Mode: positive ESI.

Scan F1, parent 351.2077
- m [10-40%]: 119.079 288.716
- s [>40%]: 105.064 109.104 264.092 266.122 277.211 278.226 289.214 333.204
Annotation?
Small ions: 119.079 C4H11N2O2+. No confident formula. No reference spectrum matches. RT 14.4 min.

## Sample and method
Species: Bacillus subtilis
Mass spectrometer: micrOTOF-Q II
Study design: Marine bacteria isolates were grown in A1 liquid medium and extracted with ethyl acetate for molecular networking. Isolates are annotated with insecticidal and cytotoxic activity and origin.
Sample: medium: A1 liquid medium; material: bacterial culture extract; insecticidal activity class: C; extract: ethyl acetate; method: C18 reverse phase, ESI positive, micrOTOF-Q II
Dataset: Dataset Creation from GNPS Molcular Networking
Keywords: Marine, Bacteria
